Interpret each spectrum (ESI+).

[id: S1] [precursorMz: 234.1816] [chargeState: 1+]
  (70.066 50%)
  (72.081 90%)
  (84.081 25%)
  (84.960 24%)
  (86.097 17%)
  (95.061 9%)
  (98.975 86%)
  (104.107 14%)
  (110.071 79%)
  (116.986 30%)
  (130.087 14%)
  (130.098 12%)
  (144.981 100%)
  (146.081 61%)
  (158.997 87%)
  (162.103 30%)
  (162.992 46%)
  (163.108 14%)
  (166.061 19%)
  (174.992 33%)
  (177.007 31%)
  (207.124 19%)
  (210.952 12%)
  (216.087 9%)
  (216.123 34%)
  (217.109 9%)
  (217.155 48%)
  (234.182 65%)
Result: Ion formula probably C10H24N3O3+. This ion alone may not settle the call. Some main peaks are unassigned, so the spectrum may be mixed. Observed at 0.3 min.

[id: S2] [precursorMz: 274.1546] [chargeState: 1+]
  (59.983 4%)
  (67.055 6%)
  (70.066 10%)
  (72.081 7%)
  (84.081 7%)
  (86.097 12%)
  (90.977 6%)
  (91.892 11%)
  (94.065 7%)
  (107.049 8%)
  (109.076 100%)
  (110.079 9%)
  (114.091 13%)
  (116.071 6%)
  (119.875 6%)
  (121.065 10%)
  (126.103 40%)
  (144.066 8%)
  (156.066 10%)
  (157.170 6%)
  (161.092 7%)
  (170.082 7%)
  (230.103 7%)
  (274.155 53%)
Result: Low-mass fragments fit 126.103 C6H12N3+, 121.065 C8H9O+, 116.071 C5H10NO2+, 114.091 C6H12NO+, 109.076 C6H9N2+, 107.049 C7H7O+, 94.065 C6H8N+, 86.097 C5H12N+, 84.081 C5H10N+, 72.081 C4H10N+, 70.066 C4H8N+. No formula scored well. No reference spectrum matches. Observed at 0.9 min.

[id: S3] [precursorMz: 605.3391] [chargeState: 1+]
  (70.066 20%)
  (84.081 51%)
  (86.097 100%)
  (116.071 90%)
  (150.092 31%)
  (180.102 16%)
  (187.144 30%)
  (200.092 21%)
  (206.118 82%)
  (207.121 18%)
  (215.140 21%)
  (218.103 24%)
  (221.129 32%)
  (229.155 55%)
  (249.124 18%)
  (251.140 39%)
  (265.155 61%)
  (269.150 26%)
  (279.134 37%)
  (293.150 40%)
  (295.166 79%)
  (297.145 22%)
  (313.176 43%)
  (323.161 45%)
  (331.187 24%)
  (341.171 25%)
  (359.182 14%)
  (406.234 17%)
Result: Likely formula C27H48N4O11 ([M+H]+, ion C27H49N4O11+). Observed at 2.5 min.
Annotated peaks: 70.066 = C4H8N+ | 84.081 = C5H10N+ | 86.097 = C5H12N+ | 116.071 = C5H10NO2+ | 150.092 = C9H12NO+ | 180.102 = C10H14NO2+ | 187.144 = C9H19N2O2+ | 200.092 = C9H14NO4+ | 206.118 = C12H16NO2+ | 215.140 = C10H19N2O3+ | 218.103 = C9H16NO5+ | 221.129 = C12H17N2O2+ | 229.155 = C11H21N2O3+ | 249.124 = C13H17N2O3+ | 251.140 = C13H19N2O3+ | 265.155 = C14H21N2O3+ | 269.150 = C13H21N2O4+ | 279.134 = C14H19N2O4+ | 293.150 = C15H21N2O4+ | 295.166 = C15H23N2O4+ | 297.145 = C14H21N2O5+ | 313.176 = C15H25N2O5+ | 323.161 = C16H23N2O5+ | 331.187 = C15H27N2O6+ | 341.171 = C16H25N2O6+ | 359.182 = C16H27N2O7+

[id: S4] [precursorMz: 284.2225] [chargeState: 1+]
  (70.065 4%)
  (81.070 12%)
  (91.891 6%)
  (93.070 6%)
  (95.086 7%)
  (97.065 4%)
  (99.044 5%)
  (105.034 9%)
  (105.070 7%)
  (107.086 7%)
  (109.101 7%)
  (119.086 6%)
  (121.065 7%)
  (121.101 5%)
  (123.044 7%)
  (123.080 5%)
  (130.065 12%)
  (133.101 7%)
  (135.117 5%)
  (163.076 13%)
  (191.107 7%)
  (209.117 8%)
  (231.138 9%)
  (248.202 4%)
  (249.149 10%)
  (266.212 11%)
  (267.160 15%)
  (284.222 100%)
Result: Ion formula probably C16H30NO3+. Observed at 2.7 min.
Possible structures for C16H26O3 [M+NH4]+ (probability): COC(=O)C=C(C)CCC=C(C)CCC1OC1(C)C (0.25) | none of these (0.75)
Annotated peaks: 70.065 = C4H8N+ | 81.070 = C6H9+ | 93.070 = C7H9+ | 95.086 = C7H11+ | 97.065 = C6H9O+ | 99.044 = C5H7O2+ | 105.034 = C7H5O+ | 105.070 = C8H9+ | 107.086 = C8H11+ | 109.101 = C8H13+ | 119.086 = C9H11+ | 121.065 = C8H9O+ | 123.044 = C7H7O2+ | 123.080 = C8H11O+ | 130.065 = C9H8N+ | 133.101 = C10H13+ | 135.117 = C10H15+ | 248.202 = C16H26NO+ | 266.212 = C16H28NO2+ | 284.222 = C16H30NO3+ (precursor)

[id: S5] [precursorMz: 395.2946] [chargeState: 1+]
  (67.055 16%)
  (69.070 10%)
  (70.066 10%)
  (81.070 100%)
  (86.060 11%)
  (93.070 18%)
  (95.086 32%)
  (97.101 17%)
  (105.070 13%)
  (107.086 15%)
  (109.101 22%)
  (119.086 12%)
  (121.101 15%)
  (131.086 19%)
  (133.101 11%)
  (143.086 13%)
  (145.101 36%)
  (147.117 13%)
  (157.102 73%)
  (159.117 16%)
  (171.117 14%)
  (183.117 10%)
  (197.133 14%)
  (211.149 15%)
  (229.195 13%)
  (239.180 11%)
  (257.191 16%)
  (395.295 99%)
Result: Low-mass fragments fit 171.117 C13H15+, 159.117 C12H15+, 157.102 C12H13+, 147.117 C11H15+, 145.101 C11H13+, 143.086 C11H11+, 133.101 C10H13+, 131.086 C10H11+, 119.086 C9H11+, 109.101 C8H13+, 107.086 C8H11+, 105.070 C8H9+, 97.101 C7H13+, 95.086 C7H11+, 93.070 C7H9+, 86.060 C4H8NO+, 81.070 C6H9+, 70.066 C4H8N+, 69.070 C5H9+, 67.055 C5H7+. No formula scored well. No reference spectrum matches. Observed at 4.1 min.

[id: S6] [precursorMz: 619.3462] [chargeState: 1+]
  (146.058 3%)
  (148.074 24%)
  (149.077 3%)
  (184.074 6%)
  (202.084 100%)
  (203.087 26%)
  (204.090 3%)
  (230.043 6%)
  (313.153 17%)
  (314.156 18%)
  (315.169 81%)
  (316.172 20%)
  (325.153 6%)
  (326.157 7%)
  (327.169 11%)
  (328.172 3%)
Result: [M+Na]+ of C33H48N4O6, probably Stercobilinogen, CCC1C(=O)NC(Cc2[nH]c(Cc3[nH]c(CC4NC(=O)C(C)C4CC)c(C)c3CCC(=O)O)c(CCC(=O)O)c2C)C1C. Observed at 4.3 min.
Possible structures for C33H48N4O6 [M+Na]+ (probability): Stercobilinogen, CCC1C(=O)NC(Cc2[nH]c(Cc3[nH]c(CC4NC(=O)C(C)C4CC)c(C)c3CCC(=O)O)c(CCC(=O)O)c2C)C1C (0.74) | none of these (0.26)
Annotated peaks: 148.074 = C7H11NNaO+ | 184.074 = C10H11NNaO+ | 202.084 = C10H13NNaO2+ | 230.043 = C10H9NNaO4+ | 313.153 = C16H22N2NaO3+ | 315.169 = C16H24N2NaO3+ | 325.153 = C17H22N2NaO3+ | 326.157 = C14H25NNaO6+ | 327.169 = C17H24N2NaO3+

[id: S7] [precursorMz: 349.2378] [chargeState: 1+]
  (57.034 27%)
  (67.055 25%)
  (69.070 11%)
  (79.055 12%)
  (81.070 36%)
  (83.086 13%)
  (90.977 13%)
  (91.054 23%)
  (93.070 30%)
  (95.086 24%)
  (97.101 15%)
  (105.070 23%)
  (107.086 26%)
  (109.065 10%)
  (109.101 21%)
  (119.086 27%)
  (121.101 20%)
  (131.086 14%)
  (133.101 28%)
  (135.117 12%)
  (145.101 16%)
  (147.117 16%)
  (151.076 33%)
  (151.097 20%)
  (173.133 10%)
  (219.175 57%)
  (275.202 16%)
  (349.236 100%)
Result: Low-mass fragments fit 173.133 C13H17+, 151.097 C6H15O4+, 151.076 C9H11O2+, 147.117 C11H15+, 145.101 C11H13+, 135.117 C10H15+, 133.101 C10H13+, 131.086 C10H11+, 119.086 C9H11+, 109.101 C8H13+, 109.065 C7H9O+, 107.086 C8H11+, 105.070 C8H9+, 97.101 C7H13+, 95.086 C7H11+, 93.070 C7H9+, 91.054 C7H7+, 83.086 C6H11+, 81.070 C6H9+, 79.055 C6H7+, 69.070 C5H9+, 67.055 C5H7+, 57.034 C3H5O+. Commonly read as 91.054 (benzyl or tropylium), though other structures fit. No formula scored well. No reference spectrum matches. Observed at 4.7 min.

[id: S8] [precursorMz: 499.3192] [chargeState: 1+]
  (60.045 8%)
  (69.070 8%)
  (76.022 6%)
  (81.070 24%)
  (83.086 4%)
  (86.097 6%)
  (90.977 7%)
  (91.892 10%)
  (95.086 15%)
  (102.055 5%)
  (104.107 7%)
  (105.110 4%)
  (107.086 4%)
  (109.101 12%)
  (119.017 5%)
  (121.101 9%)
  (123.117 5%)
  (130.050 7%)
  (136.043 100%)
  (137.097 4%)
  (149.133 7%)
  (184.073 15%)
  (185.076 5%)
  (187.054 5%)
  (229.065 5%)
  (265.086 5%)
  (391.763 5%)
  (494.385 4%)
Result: Low-mass fragments fit 149.133 C11H17+, 130.050 C5H8NO3+, 123.117 C9H15+, 109.101 C8H13+, 104.107 C5H14NO+, 102.055 C4H8NO2+, 95.086 C7H11+, 86.097 C5H12N+, 81.070 C6H9+, 69.070 C5H9+, 60.045 C2H6NO+. Formula candidates: C26H47N2O5S+ (score 0.10, explains 88%). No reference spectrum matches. Observed at 5.3 min.

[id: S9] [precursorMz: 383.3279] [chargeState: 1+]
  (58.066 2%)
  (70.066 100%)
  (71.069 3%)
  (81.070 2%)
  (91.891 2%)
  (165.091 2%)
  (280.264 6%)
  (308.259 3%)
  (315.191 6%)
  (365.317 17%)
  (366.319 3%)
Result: Precursor loses H2O to 365.317. Formula candidates: C22H43N2O3+ (score 0.89, explains 76%). Top candidate: [M+H]+ of C22H42N2O3. Assuming C22H43N2O3+: assigned ions: 365.317 C22H41N2O2+, 280.264 C18H34NO+, 70.066 C4H8N+. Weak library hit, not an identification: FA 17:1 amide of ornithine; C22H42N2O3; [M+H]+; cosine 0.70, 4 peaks. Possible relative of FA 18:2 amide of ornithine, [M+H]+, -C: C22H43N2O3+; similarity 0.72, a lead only. Observed at 5.5 min.

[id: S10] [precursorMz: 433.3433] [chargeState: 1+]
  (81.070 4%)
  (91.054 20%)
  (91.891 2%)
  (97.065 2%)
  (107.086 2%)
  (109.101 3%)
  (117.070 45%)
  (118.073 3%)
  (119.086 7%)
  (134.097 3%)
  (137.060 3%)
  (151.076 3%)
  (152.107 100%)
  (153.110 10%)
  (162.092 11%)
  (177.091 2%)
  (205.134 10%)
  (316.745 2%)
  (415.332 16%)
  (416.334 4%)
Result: Likely formula C26H44N2O3 ([M+H]+, ion C26H45N2O3+). Observed at 5.9 min.
Possible structures for C26H44N2O3 [M+H]+ (probability): CCCCCCCCCCCCCC(=O)NC(C)C(=O)NC(CO)Cc1ccccc1 (in silico) (0.18) | none of these (0.82)
Annotated peaks: 81.070 = C6H9+ | 91.054 = C7H7+ | 117.070 = C9H9+ | 119.086 = C9H11+ | 152.107 = C9H14NO+ | 162.092 = C10H12NO+ | 205.134 = C12H17N2O+ | 415.332 = C26H43N2O2+

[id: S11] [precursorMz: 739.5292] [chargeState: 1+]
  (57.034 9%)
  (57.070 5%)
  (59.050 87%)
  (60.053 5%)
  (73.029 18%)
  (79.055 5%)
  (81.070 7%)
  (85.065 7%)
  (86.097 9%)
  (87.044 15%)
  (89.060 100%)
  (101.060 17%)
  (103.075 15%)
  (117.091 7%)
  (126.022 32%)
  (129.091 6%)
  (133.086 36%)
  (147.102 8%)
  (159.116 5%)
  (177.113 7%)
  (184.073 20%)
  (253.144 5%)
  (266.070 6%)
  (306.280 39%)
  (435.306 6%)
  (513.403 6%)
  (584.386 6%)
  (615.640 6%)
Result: Ion formula probably C42H76O8P+. This ion alone may not settle the call. Observed at 6.1 min.
Annotated peaks: 57.034 = C3H5O+ | 57.070 = C4H9+ | 59.050 = C3H7O+ | 73.029 = C3H5O2+ | 79.055 = C6H7+ | 81.070 = C6H9+ | 85.065 = C5H9O+ | 87.044 = C4H7O2+ | 101.060 = C5H9O2+ | 103.075 = C5H11O2+ | 117.091 = C6H13O2+ | 129.091 = C7H13O2+ | 147.102 = C7H15O3+ | 159.116 = C12H15+ | 184.073 = C9H12O4+• | 253.144 = C14H21O4+

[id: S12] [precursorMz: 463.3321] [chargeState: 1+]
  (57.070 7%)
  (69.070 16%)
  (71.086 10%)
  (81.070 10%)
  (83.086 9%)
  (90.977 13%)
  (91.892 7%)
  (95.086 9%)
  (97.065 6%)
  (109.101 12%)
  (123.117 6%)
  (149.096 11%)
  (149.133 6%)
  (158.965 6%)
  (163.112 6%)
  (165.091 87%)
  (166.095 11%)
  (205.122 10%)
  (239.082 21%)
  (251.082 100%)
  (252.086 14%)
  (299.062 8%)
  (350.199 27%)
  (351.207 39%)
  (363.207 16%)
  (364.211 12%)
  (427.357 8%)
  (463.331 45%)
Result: Likely formula C30H42N2O2 ([M+H]+, ion C30H43N2O2+). Observed at 6.7 min.
Possible structures for C30H42N2O2 [M+H]+ (probability): 1,4-bis(2-ethylhexylamino)anthracene-9,10-dione, CCCCC(CC)CNc1ccc(NCC(CC)CCCC)c2c1C(=O)c1ccccc1C2=O (0.25) | 1-(2-ethylhexylamino)-4-(octylamino)anthracene-9,10-dione, CCCCCCCCNc1ccc(NCC(CC)CCCC)c2c1C(=O)c1ccccc1C2=O (0.11) | 1,4-bis(octylamino)anthracene-9,10-dione, CCCCCCCCNc1ccc(NCCCCCCCC)c2c1C(=O)c1ccccc1C2=O (0.10) | 1,4-bis(6-methylheptylamino)anthracene-9,10-dione, CC(C)CCCCCNc1ccc(NCCCCCC(C)C)c2c1C(=O)c1ccccc1C2=O (0.04) | none of these (0.50)
Annotated peaks: 57.070 = C4H9+ | 69.070 = C5H9+ | 71.086 = C5H11+ | 81.070 = C6H9+ | 83.086 = C6H11+ | 95.086 = C7H11+ | 97.065 = C6H9O+ | 109.101 = C8H13+ | 123.117 = C9H15+ | 149.096 = C10H13O+ | 149.133 = C11H17+ | 163.112 = C11H15O+ | 165.091 = C10H13O2+ | 205.122 = C13H17O2+ | 239.082 = C14H11N2O2+ | 251.082 = C15H11N2O2+ | 350.199 = C22H26N2O2+• | 351.207 = C22H27N2O2+ | 363.207 = C23H27N2O2+ | 463.331 = C30H43N2O2+ (precursor)

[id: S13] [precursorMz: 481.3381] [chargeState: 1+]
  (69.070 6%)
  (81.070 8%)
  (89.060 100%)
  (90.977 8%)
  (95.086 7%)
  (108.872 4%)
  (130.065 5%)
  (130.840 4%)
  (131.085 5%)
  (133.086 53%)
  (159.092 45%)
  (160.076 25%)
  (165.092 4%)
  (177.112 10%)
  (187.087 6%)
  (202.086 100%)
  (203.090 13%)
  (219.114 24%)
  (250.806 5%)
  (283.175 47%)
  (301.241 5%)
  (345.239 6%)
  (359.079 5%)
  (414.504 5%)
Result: Low-mass fragments fit 159.092 C10H11N2+, 133.086 C6H13O3+, 130.065 C9H8N+, 95.086 C7H11+, 89.060 C4H9O2+, 81.070 C6H9+, 69.070 C5H9+. Commonly read as 159.092 (tryptophan immonium), 133.086 (polyethylene glycol unit), 89.060 (polyethylene glycol unit), though other structures fit. No formula scored well. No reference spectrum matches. Observed at 6.7 min.

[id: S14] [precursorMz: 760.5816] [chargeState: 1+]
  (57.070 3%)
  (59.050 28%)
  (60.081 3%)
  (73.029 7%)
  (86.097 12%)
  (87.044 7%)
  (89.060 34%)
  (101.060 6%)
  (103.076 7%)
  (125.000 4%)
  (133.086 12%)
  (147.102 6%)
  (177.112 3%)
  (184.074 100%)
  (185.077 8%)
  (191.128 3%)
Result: Low-mass fragments fit 147.102 C7H15O3+, 133.086 C6H13O3+, 103.076 C5H11O2+, 101.060 C5H9O2+, 89.060 C4H9O2+, 87.044 C4H7O2+, 86.097 C5H12N+, 73.029 C3H5O2+, 59.050 C3H7O+. Commonly read as 89.060 (polyethylene glycol unit), though other structures fit. No formula scored well. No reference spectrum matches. Observed at 6.9 min.

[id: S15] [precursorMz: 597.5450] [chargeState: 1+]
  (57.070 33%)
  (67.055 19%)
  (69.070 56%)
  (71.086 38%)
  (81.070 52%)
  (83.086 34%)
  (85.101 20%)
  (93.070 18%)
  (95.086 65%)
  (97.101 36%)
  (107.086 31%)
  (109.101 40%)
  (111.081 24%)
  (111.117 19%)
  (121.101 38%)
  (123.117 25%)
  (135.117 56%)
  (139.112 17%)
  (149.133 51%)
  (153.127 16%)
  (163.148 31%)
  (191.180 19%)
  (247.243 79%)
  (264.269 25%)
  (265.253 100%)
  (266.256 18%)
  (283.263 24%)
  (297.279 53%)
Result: Likely formula C37H72O5 ([M+H]+, ion C37H73O5+). Observed at 7.5 min.
Possible structures for C37H72O5 [M+H]+ (probability): (18-methoxy-18-oxooctadecan-7-yl) 12-hydroxyoctadecanoate, CCCCCCC(O)CCCCCCCCCCC(=O)OC(CCCCCC)CCCCCCCCCCC(=O)OC (0.26) | none of these (0.74)
Annotated peaks: 57.070 = C4H9+ | 67.055 = C5H7+ | 69.070 = C5H9+ | 71.086 = C5H11+ | 81.070 = C6H9+ | 83.086 = C6H11+ | 85.101 = C6H13+ | 93.070 = C7H9+ | 95.086 = C7H11+ | 97.101 = C7H13+ | 107.086 = C8H11+ | 109.101 = C8H13+ | 111.081 = C7H11O+ | 111.117 = C8H15+ | 123.117 = C9H15+ | 135.117 = C10H15+ | 139.112 = C9H15O+ | 149.133 = C11H17+ | 153.127 = C10H17O+ | 163.148 = C12H19+ | 191.180 = C14H23+ | 247.243 = C18H31+ | 265.253 = C18H33O+ | 283.263 = C18H35O2+ | 297.279 = C19H37O2+

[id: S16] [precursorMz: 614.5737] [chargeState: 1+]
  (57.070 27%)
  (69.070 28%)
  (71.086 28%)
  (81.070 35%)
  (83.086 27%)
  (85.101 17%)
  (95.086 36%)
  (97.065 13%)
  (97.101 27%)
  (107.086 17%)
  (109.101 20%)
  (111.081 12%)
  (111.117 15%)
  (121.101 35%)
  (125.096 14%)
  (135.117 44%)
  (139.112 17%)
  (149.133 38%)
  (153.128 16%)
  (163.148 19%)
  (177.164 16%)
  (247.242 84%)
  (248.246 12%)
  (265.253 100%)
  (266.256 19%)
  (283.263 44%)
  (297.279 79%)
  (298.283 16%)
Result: [M+NH4]+ of C37H72O5; a weak lead is (18-methoxy-18-oxooctadecan-7-yl) 12-hydroxyoctadecanoate, CCCCCCC(O)CCCCCCCCCCC(=O)OC(CCCCCC)CCCCCCCCCCC(=O)OC or something close to it. Observed at 7.5 min.
Possible structures for C37H72O5 [M+NH4]+ (probability): (18-methoxy-18-oxooctadecan-7-yl) 12-hydroxyoctadecanoate, CCCCCCC(O)CCCCCCCCCCC(=O)OC(CCCCCC)CCCCCCCCCCC(=O)OC (0.20) | none of these (0.80)
Annotated peaks: 57.070 = C4H9+ | 69.070 = C5H9+ | 71.086 = C5H11+ | 81.070 = C6H9+ | 83.086 = C6H11+ | 85.101 = C6H13+ | 95.086 = C7H11+ | 97.065 = C6H9O+ | 97.101 = C7H13+ | 107.086 = C8H11+ | 109.101 = C8H13+ | 111.081 = C7H11O+ | 111.117 = C8H15+ | 125.096 = C8H13O+ | 135.117 = C10H15+ | 139.112 = C9H15O+ | 149.133 = C11H17+ | 153.128 = C10H17O+ | 163.148 = C12H19+ | 177.164 = C13H21+ | 247.242 = C18H31+ | 265.253 = C18H33O+ | 283.263 = C18H35O2+ | 297.279 = C19H37O2+

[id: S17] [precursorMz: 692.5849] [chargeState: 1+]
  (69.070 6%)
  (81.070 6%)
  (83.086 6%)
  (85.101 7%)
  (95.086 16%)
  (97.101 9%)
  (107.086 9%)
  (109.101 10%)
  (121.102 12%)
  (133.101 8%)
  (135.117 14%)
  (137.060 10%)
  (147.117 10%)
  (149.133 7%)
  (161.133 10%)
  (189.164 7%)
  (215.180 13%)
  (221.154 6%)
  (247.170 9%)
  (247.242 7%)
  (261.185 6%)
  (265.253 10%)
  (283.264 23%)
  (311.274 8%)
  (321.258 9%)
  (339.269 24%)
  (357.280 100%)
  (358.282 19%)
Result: Likely formula C42H74O6 ([M+NH4]+, ion C42H78NO6+). Observed at 7.8 min.
Possible structures for C42H74O6 [M+NH4]+ (probability): CCCCCCC(O)CCCCCCCCCCC(=O)OC1CCC2(C)C(C1)CC(O)C1C2CCC2(C)C(C(C)CCC(=O)O)CCC12 (in silico) (0.05) | CCCCCCC(O)CCCCCCCCCCC(=O)OC1CCC2(C)C(CCC3C2CC(O)C2(C)C(C(C)CCC(=O)O)CCC32)C1 (in silico) (0.05) | none of these (0.90)
Annotated peaks: 69.070 = C5H9+ | 81.070 = C6H9+ | 83.086 = C6H11+ | 85.101 = C6H13+ | 95.086 = C7H11+ | 97.101 = C7H13+ | 107.086 = C8H11+ | 109.101 = C8H13+ | 133.101 = C10H13+ | 135.117 = C10H15+ | 137.060 = C8H9O2+ | 147.117 = C11H15+ | 149.133 = C11H17+ | 161.133 = C12H17+ | 189.164 = C14H21+ | 215.180 = C16H23+ | 221.154 = C14H21O2+ | 247.170 = C16H23O2+ | 247.242 = C18H31+ | 261.185 = C17H25O2+ | 265.253 = C18H33O+ | 283.264 = C18H35O2+ | 311.274 = C23H35+ | 321.258 = C24H33+ | 339.269 = C24H35O+ | 357.280 = C24H37O2+

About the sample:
Organism: Mus musculus
Acquired on: Q Exactive
Preparation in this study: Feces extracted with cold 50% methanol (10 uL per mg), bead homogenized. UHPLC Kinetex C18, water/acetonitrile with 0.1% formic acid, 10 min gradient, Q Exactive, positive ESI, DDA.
Method: C18 positive mode DDA Q Exactive
Material: feces
Study: Maternal Infant Mouse Antibiotics
Repository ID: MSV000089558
